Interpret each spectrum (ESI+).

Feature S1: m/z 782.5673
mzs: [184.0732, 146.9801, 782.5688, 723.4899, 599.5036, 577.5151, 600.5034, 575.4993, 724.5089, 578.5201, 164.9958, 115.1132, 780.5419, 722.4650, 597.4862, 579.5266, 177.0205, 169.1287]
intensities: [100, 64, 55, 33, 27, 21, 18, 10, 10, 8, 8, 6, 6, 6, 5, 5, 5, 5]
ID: Tentative composition C42H82NNaO8P+. Likely class: Glycerophospholipids. Eluted at 779 s.
Assigned peaks: 782.5688 C42H82NNaO8P+ (precursor) | 723.4899 C39H73NaO8P+ (C3H9N lost) | 600.5034 C33H72NNaO4P+ | 146.9801 C2H5NaO4P+

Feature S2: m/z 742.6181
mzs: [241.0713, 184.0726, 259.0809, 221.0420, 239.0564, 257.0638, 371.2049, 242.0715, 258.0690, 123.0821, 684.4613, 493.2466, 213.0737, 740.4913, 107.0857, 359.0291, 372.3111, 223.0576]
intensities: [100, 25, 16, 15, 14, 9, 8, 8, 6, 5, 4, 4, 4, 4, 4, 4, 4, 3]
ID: Tentative composition C43H84NO8+. Eluted at 779 s.
Assigned peaks: 371.2049 C19H31O7+ | 259.0809 C11H15O7+ | 257.0638 C11H13O7+ | 241.0713 C11H13O6+ | 221.0420 C11H9O5+

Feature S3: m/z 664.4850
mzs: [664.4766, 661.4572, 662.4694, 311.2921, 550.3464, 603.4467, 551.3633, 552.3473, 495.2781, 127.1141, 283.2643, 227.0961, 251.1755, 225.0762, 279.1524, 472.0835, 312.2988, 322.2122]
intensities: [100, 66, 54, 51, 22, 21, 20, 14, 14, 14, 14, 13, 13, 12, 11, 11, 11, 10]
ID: No annotation. Eluted at 697 s.

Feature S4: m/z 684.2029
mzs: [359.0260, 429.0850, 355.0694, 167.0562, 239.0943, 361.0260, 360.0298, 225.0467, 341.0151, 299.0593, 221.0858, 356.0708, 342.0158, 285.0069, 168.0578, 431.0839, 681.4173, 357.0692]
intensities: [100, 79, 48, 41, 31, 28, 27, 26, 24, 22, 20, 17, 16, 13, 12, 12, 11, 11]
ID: Reads as siloxane background ion. A better scan would help confirm this. Eluted at 696 s.

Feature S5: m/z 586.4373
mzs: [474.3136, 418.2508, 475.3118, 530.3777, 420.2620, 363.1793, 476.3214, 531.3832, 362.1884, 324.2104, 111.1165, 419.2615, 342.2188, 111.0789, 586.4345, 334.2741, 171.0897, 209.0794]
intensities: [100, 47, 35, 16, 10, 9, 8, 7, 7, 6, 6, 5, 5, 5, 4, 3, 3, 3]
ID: C36H61NO3P+; most likely C36H60NO3P as [M+H]+. No structure assigned. Likely class: Benzene and substituted derivatives. Eluted at 711 s.
Structure candidates for C36H60NO3P [M+H]+, most likely first: CCCCN(CCCC)P(=O)(Oc1ccc(C(C)(C)C)cc1C(C)(C)C)Oc1ccc(C(C)(C)C)cc1C(C)(C)C (in silico) 11% | CC(C)(C)c1cc(C(C)(C)C)c(OP(N)(=O)Oc2c(C(C)(C)C)cc(C(C)(C)C)cc2C(C)(C)C)c(C(C)(C)C)c1 (in silico) 3% | other 86%
Assigned peaks: 586.4345 C36H61NO3P+ (precursor) | 530.3777 C32H53NO3P+ (C4H8 lost) | 474.3136 C28H45NO3P+ | 420.2620 C24H39NO3P+ | 418.2508 C24H37NO3P+ | 362.1884 C20H29NO3P+ | 342.2188 C18H33NO3P+ | 111.1165 C8H15+

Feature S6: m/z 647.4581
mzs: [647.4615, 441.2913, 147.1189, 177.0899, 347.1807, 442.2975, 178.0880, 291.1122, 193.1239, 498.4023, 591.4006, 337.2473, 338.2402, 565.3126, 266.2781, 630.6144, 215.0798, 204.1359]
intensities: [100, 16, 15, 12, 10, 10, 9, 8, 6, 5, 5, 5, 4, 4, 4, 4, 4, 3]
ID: Composition C42H64O3P+; not identified further. A better scan would help confirm this. Eluted at 708 s.

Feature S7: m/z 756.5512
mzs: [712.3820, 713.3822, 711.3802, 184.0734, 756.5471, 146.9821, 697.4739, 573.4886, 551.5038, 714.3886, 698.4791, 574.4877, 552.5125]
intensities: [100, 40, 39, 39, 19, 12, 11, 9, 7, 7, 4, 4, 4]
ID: Tentative composition C42H79NO8P+. Much of the strong signal is not assigned to this ion. Eluted at 696 s.

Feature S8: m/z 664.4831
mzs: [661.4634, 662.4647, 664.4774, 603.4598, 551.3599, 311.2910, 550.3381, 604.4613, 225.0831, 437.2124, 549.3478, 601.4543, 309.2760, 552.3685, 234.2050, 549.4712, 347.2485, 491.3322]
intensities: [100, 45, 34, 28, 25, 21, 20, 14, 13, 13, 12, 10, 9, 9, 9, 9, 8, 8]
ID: Ranked ion formulas (unconfirmed): C42H67NO3P+ 0.20. Eluted at 688 s.

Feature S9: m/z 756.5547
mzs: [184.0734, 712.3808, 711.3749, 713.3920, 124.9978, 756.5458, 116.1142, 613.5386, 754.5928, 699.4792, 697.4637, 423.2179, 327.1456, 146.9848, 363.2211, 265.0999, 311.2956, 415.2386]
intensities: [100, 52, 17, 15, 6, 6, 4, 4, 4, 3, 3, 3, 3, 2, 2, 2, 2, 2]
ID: Likely the lipid PC 34:3 (C42H78NO8P, [M+H]+). Eluted at 711 s.
Assigned peaks: 756.5458 C42H79NO8P+ (precursor) | 184.0734 C5H15NO4P+

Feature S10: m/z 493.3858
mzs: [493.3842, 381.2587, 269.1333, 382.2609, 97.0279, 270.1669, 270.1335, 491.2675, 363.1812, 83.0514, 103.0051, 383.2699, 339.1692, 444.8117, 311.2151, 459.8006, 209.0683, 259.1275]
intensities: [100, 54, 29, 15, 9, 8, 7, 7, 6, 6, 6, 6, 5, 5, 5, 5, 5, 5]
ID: Tentative composition C28H54NaO5+. A better scan would help confirm this. Eluted at 684 s.

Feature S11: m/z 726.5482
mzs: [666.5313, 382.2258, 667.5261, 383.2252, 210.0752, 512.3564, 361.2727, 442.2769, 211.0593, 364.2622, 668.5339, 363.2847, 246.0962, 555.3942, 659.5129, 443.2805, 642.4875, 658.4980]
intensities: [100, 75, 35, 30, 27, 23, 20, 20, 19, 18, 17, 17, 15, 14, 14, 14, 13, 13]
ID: Tentative composition C41H77NO7P+. A better scan would help confirm this. Eluted at 695 s.

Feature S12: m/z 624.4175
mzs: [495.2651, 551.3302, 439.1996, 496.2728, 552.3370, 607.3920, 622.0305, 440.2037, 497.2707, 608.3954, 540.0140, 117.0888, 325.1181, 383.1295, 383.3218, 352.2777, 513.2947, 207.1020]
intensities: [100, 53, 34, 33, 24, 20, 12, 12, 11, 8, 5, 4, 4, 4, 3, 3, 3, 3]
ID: Tentative composition C38H59NO4P+. Eluted at 696 s.
Structure candidates for C38H55O4P [M+NH4]+, most likely first: CC(C)(C)c1ccc(OP(=O)(Oc2ccc(C(C)(C)C)cc2C(C)(C)C)Oc2ccc(C(C)(C)C)cc2C(C)(C)C)cc1 (in silico) 17% | other 83%
Assigned peaks: 607.3920 C38H56O4P+ (NH3 lost) | 551.3302 C34H48O4P+ (C4H11N lost) | 495.2651 C30H40O4P+ | 439.1996 C26H32O4P+

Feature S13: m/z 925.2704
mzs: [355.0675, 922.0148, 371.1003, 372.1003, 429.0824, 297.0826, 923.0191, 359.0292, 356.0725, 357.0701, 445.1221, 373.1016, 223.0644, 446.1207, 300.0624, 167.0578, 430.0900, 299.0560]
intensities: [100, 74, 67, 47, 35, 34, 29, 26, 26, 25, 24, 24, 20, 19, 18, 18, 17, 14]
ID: Reads as siloxane background ion. A better scan would help confirm this. Eluted at 752 s.

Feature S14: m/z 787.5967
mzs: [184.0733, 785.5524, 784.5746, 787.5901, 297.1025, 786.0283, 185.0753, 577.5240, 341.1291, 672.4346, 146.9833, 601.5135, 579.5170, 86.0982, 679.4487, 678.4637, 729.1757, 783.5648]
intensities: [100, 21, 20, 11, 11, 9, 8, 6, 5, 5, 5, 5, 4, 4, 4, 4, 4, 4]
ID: C43H84N2O8P+; most likely C43H83N2O8P as [M+H]+. No structure assigned. Likely class: Glycerophospholipids. Eluted at 765 s.
Assigned peaks: 787.5901 C43H84N2O8P+ (precursor) | 184.0733 C5H15NO4P+ | 146.9833 C4H4O4P+

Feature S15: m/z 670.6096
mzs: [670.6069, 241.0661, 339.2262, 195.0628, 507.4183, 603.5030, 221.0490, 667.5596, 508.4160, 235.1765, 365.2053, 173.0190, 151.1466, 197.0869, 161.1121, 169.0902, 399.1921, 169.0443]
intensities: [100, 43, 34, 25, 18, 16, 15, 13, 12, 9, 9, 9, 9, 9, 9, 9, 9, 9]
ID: Composition C42H81NNaO3+; not identified further. Another ion of the same compound would help confirm this. Eluted at 749 s.

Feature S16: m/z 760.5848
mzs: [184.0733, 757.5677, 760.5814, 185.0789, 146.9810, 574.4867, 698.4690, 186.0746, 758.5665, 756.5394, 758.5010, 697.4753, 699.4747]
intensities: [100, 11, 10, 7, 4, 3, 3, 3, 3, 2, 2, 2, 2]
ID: C42H83NO8P+; most likely C42H82NO8P as [M+H]+. No structure assigned. Likely class: Glycerophospholipids. Eluted at 762 s.
Assigned peaks: 760.5814 C42H83NO8P+ (precursor) | 184.0733 C5H15NO4P+

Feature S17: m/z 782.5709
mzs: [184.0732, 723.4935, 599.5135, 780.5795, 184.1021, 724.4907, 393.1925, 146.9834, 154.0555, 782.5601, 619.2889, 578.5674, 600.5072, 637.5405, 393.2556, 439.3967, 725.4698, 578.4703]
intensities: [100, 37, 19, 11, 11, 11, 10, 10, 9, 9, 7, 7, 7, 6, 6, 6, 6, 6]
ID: Tentative composition C44H81NO8P+. Likely class: Glycerophospholipids. Eluted at 713 s.
Assigned peaks: 782.5601 C44H81NO8P+ (precursor) | 724.4907 C40H71NO8P+ (C4H10 lost) | 723.4935 C41H72O8P+ (C3H9N lost) | 578.5674 C41H72N+ | 578.4703 C35H65NO3P+ | 184.0732 C5H15NO4P+ | 146.9834 C4H4O4P+

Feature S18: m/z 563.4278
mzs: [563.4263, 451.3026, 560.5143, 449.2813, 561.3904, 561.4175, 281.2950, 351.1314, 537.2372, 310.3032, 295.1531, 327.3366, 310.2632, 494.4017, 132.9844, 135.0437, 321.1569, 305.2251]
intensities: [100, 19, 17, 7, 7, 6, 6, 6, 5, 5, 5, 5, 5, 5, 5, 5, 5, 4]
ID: Tentative composition C32H60NaO6+. Another ion of the same compound would help confirm this. Eluted at 688 s.

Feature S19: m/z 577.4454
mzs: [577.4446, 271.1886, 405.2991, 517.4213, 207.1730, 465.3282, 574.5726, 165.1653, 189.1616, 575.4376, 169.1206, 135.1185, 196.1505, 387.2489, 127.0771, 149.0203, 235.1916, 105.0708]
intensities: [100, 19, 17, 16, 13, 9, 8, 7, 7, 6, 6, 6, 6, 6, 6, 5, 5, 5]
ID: Tentative composition C35H61O6+. Eluted at 700 s.

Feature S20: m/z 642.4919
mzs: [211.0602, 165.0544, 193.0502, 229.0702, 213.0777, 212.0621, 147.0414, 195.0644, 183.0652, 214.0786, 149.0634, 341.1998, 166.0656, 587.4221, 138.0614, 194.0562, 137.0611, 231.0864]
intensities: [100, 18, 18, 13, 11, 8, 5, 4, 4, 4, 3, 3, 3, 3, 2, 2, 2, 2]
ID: [M+NH4]+ of C36H64O8; a weak lead is 4,6-bis(tridecoxycarbonyl)cyclohexane-1,3-dicarboxylic acid, CCCCCCCCCCCCCOC(=O)C1CC(C(=O)OCCCCCCCCCCCCC)C(C(=O)O)CC1C(=O)O or something close to it. Likely class: Carboxylic acids and derivatives. Eluted at 680 s.
Assigned peaks: 229.0702 C10H13O6+ | 211.0602 C10H11O5+ | 195.0644 C10H11O4+ | 193.0502 C10H9O4+ | 183.0652 C9H11O4+ | 165.0544 C9H9O3+

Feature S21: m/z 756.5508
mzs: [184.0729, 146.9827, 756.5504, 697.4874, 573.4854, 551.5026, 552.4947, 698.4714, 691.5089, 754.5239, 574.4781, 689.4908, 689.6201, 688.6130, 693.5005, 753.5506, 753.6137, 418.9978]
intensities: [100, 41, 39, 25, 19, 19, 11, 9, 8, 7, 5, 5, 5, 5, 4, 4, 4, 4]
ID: Tentative composition C42H79NO8P+. Eluted at 749 s.
Assigned peaks: 756.5504 C42H79NO8P+ (precursor) | 698.4714 C38H69NO8P+ (C4H10 lost) | 689.4908 C41H70O6P+ (CH9NO2 lost) | 573.4854 C37H65O4+ | 552.4947 C34H66NO4+ | 551.5026 C35H67O4+ | 184.0729 C5H15NO4P+ | 146.9827 C4H4O4P+

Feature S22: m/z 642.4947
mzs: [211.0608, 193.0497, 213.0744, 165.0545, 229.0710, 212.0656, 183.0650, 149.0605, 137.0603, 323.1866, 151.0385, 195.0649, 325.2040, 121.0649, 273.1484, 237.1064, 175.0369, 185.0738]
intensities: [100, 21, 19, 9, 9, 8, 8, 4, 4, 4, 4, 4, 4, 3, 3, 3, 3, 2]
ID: C36H68NO8+; most likely C36H64O8 as [M+NH4]+. No structure assigned. Likely class: Carboxylic acids and derivatives. A better scan would help confirm this. Eluted at 679 s.
Assigned peaks: 229.0710 C10H13O6+ | 213.0744 C10H13O5+ | 211.0608 C10H11O5+ | 193.0497 C10H9O4+ | 183.0650 C9H11O4+ | 165.0545 C9H9O3+ | 149.0605 C9H9O2+ | 137.0603 C8H9O2+

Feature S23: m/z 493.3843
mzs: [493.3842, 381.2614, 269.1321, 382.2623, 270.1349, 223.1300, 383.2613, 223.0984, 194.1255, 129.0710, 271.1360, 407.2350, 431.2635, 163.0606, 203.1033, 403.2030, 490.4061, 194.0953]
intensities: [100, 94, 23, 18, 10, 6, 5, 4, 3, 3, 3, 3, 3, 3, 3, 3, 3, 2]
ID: C28H54NaO5+; most likely C28H54O5 as [M+Na]+. No structure assigned. Eluted at 685 s.
Structure candidates for C28H54O5 [M+Na]+, most likely first: 2-ethylhexyl 6-[6-(2-ethylhexoxy)-6-oxohexoxy]hexanoate, CCCCC(CC)COC(=O)CCCCCOCCCCCC(=O)OCC(CC)CCCC 21% | CCCCC(CC)COC(=O)CC(OCC(CC)CCCC)C(=O)OCC(CC)CCCC (in silico) 3% | other 76%
Assigned peaks: 493.3842 C28H54NaO5+ (precursor) | 381.2614 C20H38NaO5+ | 223.1300 C11H20NaO3+

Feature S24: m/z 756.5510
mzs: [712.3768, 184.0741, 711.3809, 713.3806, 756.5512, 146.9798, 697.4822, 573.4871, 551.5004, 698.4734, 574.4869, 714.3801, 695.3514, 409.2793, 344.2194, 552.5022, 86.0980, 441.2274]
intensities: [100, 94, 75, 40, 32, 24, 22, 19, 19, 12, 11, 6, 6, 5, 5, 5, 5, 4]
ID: Tentative composition C42H79NO8P+. Eluted at 715 s.

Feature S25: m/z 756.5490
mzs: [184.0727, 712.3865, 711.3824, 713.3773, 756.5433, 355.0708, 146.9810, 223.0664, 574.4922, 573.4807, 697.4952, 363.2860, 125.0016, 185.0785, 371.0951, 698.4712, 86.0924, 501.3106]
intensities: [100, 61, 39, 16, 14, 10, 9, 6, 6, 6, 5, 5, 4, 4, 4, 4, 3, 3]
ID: Likely the lipid PC 34:3 (C42H78NO8P, [M+H]+). Much of the strong signal is not assigned to this ion. Eluted at 713 s.

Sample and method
Organism or sample type: Homo sapiens
Instrument: maXis
Sample: clinical group: cystic fibrosis; material: sputum; extract: ethyl acetate and methanol; method: Bruker maXis Impact II, C18 reversed-phase LC-MS/MS
Project: Longitudinal CF Sputum Samples
Tags: Cystic Fibrosis
